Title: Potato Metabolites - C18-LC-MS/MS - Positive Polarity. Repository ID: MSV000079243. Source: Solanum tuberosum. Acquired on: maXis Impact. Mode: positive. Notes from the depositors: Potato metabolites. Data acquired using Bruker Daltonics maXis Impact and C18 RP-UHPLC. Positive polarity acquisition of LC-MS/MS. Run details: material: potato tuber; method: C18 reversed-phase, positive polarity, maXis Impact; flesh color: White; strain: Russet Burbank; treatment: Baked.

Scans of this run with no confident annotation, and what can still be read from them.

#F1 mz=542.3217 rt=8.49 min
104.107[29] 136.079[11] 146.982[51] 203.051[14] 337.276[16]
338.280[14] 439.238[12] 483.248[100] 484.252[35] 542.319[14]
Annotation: Probably LPC 18:2, C26H50NO7P, as [M+Na]+. Another ion of the same compound would help confirm this.
Annotated peaks: 542.319 precursor | 483.248 C23H41NaO7P+ (loss of C3H9N) | 146.982 C2H5NaO4P+ | 104.107 C5H14NO+

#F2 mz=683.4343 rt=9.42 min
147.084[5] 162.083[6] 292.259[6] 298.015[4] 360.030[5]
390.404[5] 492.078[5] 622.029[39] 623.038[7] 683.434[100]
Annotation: Best ion formula, uncertain: C35H64NaO11+. Another ion of the same compound would help confirm this.

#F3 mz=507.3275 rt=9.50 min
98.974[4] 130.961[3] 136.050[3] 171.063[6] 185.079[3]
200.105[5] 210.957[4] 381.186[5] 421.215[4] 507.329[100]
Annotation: Best ion formula, uncertain: C27H48NaO7+. Another ion of the same compound would help confirm this.

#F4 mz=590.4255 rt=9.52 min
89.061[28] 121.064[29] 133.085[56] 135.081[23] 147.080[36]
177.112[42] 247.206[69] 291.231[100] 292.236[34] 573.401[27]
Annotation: Tentatively CCCCCCCCCc1ccc(OCCOCCOCCOCCOCCOCCOCCOCCO)cc1 or a related isomer (C31H56O9, [M+NH4]+).
Possible structures for C31H56O9 [M+NH4]+ (probability): CCCCCCC(C)(C)c1ccc(OCCOCCOCCOCCOCCOCCOCCOCCO)cc1 (19%) | CCCCCCCCCc1ccc(OCCOCCOCCOCCOCCOCCOCCOCCO)cc1 (19%) | other (62%)
Annotated peaks: 573.401 C31H57O9+ (loss of NH3) | 291.231 C19H31O2+ | 247.206 C17H27O+ | 147.080 C10H11O+ | 135.081 C9H11O+ | 121.064 C8H9O+

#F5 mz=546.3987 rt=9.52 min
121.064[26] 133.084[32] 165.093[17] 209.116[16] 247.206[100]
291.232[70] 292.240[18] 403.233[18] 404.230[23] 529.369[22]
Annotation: Best ion formula, uncertain: C29H56NO8+.
Annotated peaks: 404.230 C19H34NO8+ (loss of C10H22) | 403.233 C20H35O8+ (loss of C9H21N) | 292.240 C19H32O2+• | 291.232 C19H31O2+ | 247.206 C17H27O+ | 209.116 C12H17O3+ | 121.064 C8H9O+

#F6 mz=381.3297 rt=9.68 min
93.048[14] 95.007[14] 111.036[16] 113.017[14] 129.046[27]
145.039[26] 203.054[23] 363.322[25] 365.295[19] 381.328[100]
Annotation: Unassigned.

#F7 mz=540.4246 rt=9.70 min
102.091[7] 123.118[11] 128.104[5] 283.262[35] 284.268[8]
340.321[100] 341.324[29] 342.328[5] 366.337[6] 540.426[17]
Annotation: C31H58NO6+; most likely C31H57NO6 as [M+H]+. No structure assigned.
Possible structures for C31H57NO6 [M+H]+ (probability): CCCCCCCCCCCCCCCC(=O)OCCN1C(C)(C)CC(OC(=O)CCC(=O)O)CC1(C)C (in silico) (23%) | other (77%)
Annotated peaks: 540.426 precursor | 366.337 C23H44NO2+ (loss of C8H14O4) | 340.321 C21H42NO2+ | 283.262 C18H35O2+ | 102.091 C5H12NO+

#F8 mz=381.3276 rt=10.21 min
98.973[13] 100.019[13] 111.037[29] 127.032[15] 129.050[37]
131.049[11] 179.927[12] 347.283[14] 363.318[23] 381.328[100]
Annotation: Neutral losses: H2O to 363.318.
